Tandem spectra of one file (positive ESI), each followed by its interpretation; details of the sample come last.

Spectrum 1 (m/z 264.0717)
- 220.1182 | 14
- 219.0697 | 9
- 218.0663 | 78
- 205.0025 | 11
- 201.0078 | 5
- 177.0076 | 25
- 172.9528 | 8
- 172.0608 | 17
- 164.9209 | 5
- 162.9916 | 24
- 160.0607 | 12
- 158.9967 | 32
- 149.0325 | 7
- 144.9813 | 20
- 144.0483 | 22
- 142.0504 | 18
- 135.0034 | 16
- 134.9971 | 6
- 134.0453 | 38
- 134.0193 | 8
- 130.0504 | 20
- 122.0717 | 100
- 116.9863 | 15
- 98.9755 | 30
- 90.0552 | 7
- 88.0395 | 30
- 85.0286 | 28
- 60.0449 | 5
The ion is C9H14NO8+. Observed at 0.6 min.

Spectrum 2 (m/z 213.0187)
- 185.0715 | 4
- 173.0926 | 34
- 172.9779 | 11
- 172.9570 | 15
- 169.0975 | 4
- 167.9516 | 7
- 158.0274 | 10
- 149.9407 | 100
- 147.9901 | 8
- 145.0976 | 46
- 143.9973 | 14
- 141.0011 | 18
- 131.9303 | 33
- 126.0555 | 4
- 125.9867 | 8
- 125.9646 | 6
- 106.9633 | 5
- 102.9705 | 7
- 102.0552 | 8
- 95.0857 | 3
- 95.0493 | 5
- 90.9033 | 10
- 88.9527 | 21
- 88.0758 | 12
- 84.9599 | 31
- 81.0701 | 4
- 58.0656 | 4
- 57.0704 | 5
Reads as inorganic or metal-containing ion. (p = 0.80). Observed at 2.6 min.

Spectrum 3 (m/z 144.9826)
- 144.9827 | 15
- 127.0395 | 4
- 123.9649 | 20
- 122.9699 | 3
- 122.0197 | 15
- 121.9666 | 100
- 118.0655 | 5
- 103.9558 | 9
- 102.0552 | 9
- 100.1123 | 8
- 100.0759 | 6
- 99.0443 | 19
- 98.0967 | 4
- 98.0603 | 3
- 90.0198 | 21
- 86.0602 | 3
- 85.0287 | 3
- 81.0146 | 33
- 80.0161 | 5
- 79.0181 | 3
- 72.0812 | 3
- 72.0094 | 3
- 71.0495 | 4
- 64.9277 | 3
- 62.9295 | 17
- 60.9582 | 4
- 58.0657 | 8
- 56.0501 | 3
No formula scored well. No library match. Observed at 4.4 min.

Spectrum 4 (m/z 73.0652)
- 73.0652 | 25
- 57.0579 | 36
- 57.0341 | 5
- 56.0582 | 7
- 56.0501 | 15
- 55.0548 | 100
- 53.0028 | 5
C4H9O+; most likely C4H8O as [M+H]+. No structure assigned. Class: Organooxygen compounds. (p = 0.97). Observed at 1.5 min.
Chance of each structure for C4H8O [M+H]+: 0.39 2-methylpropanal, CC(C)C=O | 0.11 Butanone, CCC(C)=O | 0.50 none of these
Peaks: 55.0548 C4H7+ (H2O lost) | 57.0341 C3H5O+ (CH4 lost) | 73.0652 C4H9O+ precursor

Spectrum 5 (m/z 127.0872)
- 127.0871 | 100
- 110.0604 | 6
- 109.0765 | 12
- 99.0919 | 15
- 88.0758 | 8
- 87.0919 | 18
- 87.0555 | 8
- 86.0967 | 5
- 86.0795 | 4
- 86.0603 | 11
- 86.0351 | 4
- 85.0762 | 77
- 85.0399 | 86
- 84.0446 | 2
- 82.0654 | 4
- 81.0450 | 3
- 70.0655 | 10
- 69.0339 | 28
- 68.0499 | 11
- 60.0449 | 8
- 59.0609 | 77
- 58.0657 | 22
C6H11N2O+; most likely C6H10N2O as [M+H]+. No structure assigned. (p = 0.90). Observed at 7.7 min.
Chance of each structure for C6H10N2O [M+H]+: 0.40 2,4-dimethyl-4,5-dihydro-1H-pyrimidin-6-one, CC1=NC(C)CC(=O)N1 | 0.06 2-methyl-1,4,5,6-tetrahydro-1,3-diazepin-7-one, CC1=NCCCC(=O)N1 | 0.54 none of these
Peaks: 58.0657 C3H8N+ (C3H3NO lost) | 59.0609 C2H7N2+ (C4H4O lost) | 60.0449 C2H6NO+ (C4H5N lost) | 68.0499 C4H6N+ (C2H5NO lost) | 69.0339 C4H5O+ (C2H6N2 lost) | 70.0655 C4H8N+ (C2H3NO lost) | 82.0654 C5H8N+ (CH3NO lost) | 85.0399 C3H5N2O+ (C3H6 lost) | 85.0762 C4H9N2+ (C2H2O lost) | 86.0603 C4H8NO+ (C2H3N lost) | 87.0555 C3H7N2O+ (C3H4 lost) | 88.0758 C4H10NO+ (C2HN lost) | 99.0919 C5H11N2+ (CO lost) | 109.0765 C6H9N2+ (H2O lost) | 110.0604 C6H8NO+ (NH3 lost) | 127.0871 C6H11N2O+ precursor

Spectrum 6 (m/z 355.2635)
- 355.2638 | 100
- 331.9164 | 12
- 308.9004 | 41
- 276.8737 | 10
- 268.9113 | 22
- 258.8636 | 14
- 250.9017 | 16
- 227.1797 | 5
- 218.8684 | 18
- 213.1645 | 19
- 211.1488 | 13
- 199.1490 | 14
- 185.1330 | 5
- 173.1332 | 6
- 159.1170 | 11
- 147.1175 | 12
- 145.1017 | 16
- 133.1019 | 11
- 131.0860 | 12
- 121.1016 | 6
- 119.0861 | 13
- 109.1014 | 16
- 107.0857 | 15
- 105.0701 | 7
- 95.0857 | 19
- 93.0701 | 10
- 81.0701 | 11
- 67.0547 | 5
The ion is C24H35O2+. Class: Steroids and steroid derivatives. (p = 0.99). Observed at 4.3 min.
Peaks: 67.0547 C5H7+ | 81.0701 C6H9+ | 93.0701 C7H9+ | 95.0857 C7H11+ | 105.0701 C8H9+ | 107.0857 C8H11+ | 109.1014 C8H13+ | 119.0861 C9H11+ | 121.1016 C9H13+ | 131.0860 C10H11+ | 133.1019 C10H13+ | 145.1017 C11H13+ | 147.1175 C11H15+ | 159.1170 C12H15+ | 173.1332 C13H17+ | 185.1330 C14H17+ | 199.1490 C15H19+ | 211.1488 C16H19+ | 213.1645 C16H21+ | 227.1797 C17H23+ | 355.2638 C24H35O2+ precursor

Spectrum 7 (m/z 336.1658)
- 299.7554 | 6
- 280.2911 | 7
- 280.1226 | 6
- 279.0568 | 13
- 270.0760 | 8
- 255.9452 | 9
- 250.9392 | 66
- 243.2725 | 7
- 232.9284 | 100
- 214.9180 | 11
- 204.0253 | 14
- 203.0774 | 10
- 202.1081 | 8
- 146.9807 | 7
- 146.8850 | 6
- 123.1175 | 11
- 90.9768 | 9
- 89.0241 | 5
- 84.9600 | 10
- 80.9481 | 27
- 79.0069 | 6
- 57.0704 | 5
By mass alone: 123.1175 C9H15+, 89.0241 C3H5O3+, 57.0704 C4H9+. No formula scored well. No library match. Observed at 3.0 min.

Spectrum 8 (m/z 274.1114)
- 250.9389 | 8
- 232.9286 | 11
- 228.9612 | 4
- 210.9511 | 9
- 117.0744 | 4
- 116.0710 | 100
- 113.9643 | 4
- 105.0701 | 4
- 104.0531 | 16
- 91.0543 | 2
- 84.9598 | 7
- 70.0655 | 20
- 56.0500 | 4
Best ion formula, uncertain: C12H20NO4S+. A better scan would help confirm this. (p = 0.71). Observed at 1.9 min.
Peaks: 56.0500 C3H6N+ | 70.0655 C4H8N+ | 104.0531 C4H10NS+ | 105.0701 C8H9+ | 113.9643 C3NO2S+ | 116.0710 C5H10NO2+

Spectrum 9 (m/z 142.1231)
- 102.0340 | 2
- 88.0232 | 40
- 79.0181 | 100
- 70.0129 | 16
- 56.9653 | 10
Best ion formula, uncertain: C8H16NO+. This spectrum alone may not be enough to confirm it. Much of the strong signal is not assigned to this ion. Observed at 2.3 min.

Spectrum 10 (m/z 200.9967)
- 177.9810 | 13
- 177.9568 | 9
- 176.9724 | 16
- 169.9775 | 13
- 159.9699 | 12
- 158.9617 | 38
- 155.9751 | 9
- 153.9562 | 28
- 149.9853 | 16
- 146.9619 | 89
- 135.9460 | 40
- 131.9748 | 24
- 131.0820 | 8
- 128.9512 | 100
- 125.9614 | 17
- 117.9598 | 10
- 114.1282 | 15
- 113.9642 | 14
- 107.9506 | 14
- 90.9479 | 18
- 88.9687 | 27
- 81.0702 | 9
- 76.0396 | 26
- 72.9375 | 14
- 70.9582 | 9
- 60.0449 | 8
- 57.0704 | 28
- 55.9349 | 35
Reads as inorganic or metal-containing ion. (p = 0.80). Observed at 3.4 min.

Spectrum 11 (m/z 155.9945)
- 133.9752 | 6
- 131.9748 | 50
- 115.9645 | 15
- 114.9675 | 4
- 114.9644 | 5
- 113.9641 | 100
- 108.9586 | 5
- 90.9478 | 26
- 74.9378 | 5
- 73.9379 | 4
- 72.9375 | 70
Reads as inorganic or metal-containing ion. (p = 0.80). Observed at 8.0 min.

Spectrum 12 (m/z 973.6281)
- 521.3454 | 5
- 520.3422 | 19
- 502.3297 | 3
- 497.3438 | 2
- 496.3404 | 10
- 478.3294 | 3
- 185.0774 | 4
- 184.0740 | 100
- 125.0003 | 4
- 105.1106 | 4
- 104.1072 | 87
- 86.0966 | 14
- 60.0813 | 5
By mass alone: 104.1072 C5H14NO+, 86.0966 C5H12N+. Commonly read as 104.1072 (choline), though other structures fit. No formula scored well. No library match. Observed at 5.1 min.

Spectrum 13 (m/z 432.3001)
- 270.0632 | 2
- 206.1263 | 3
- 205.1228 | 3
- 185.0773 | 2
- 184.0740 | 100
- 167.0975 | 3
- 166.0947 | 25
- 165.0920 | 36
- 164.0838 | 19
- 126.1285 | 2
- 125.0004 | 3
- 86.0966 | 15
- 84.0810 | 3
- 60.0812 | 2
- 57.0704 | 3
By mass alone: 165.0920 C10H13O2+, 86.0966 C5H12N+. No formula scored well. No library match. Observed at 6.9 min.

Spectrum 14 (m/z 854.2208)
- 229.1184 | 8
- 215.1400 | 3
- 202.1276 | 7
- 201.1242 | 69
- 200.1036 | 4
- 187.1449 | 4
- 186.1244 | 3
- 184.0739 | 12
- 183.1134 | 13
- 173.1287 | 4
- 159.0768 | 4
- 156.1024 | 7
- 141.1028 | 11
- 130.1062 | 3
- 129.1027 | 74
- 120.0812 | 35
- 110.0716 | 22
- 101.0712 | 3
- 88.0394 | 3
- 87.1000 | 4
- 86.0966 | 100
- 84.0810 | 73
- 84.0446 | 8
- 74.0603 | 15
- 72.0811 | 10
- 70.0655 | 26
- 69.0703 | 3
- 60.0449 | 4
By mass alone: 156.1024 C8H14NO2+, 141.1028 C7H13N2O+, 129.1027 C6H13N2O+, 120.0812 C8H10N+, 110.0716 C5H8N3+, 86.0966 C5H12N+, 84.0810 C5H10N+, 84.0446 C4H6NO+, 74.0603 C3H8NO+, 72.0811 C4H10N+, 70.0655 C4H8N+. Commonly read as 120.0812 (phenylalanine immonium), 110.0716 (histidine immonium), 84.0810 (lysine or pipecolate immonium), though other structures fit. No formula scored well. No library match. Observed at 4.4 min.

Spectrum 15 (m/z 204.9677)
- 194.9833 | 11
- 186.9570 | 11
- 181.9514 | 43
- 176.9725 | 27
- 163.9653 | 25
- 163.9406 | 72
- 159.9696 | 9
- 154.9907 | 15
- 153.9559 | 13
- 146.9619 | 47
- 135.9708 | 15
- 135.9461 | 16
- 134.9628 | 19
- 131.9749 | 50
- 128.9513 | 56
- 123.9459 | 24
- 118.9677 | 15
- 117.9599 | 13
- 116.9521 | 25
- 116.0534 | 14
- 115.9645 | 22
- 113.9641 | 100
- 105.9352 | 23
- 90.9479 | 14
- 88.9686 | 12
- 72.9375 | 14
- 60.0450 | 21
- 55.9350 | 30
Reads as inorganic or metal-containing ion. (p = 0.80). Observed at 8.0 min.

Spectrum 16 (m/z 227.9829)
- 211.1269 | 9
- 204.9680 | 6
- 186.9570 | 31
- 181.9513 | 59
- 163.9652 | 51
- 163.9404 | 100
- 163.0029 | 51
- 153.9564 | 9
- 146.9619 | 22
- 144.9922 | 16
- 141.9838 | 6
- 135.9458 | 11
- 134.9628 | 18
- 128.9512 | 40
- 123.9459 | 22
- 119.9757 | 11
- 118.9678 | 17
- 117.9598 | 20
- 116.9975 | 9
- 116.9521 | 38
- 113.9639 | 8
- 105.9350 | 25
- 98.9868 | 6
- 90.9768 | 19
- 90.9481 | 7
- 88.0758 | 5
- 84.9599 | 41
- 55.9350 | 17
Reads as inorganic or metal-containing ion. (p = 0.80). Observed at 1.9 min.

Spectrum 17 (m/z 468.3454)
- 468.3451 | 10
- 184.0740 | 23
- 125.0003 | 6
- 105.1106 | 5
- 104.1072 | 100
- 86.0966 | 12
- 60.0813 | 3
Likely the lipid LPC O-15:0 (C23H50NO6P, [M+H]+). (p = 0.83). Observed at 5.1 min.
Peaks: 86.0966 C5H12N+ | 104.1072 C5H14NO+ | 125.0003 C2H6O4P+ | 184.0740 C5H15NO4P+ | 468.3451 C23H51NO6P+ precursor

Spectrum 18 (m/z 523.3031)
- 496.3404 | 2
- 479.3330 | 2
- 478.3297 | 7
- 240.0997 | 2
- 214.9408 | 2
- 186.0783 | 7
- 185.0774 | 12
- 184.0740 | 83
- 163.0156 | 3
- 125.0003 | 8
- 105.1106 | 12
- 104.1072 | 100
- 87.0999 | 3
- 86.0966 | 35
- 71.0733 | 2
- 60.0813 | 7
By mass alone: 104.1072 C5H14NO+, 86.0966 C5H12N+, 60.0813 C3H10N+. Commonly read as 104.1072 (choline), though other structures fit. No formula scored well. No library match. Observed at 5.1 min.

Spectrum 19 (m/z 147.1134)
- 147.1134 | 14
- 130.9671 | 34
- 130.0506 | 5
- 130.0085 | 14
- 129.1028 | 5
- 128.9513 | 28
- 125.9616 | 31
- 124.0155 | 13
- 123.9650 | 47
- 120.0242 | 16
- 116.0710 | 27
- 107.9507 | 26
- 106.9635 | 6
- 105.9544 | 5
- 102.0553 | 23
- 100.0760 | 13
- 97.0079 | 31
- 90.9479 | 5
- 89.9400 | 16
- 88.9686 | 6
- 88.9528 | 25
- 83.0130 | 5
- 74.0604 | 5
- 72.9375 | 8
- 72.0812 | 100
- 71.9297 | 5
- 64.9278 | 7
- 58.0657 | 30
The ion is C6H15N2O2+. Much of the strong signal is not assigned to this ion. Observed at 8.9 min.

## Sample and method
Organism or sample type: Mus musculus
Instrument: Q Exactive
Preparation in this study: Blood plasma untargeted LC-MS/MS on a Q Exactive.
Material: blood plasma
Time: 10 weeks
Project: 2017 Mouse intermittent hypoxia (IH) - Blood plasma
Tags: intermittent hypoxia, Blood plasma
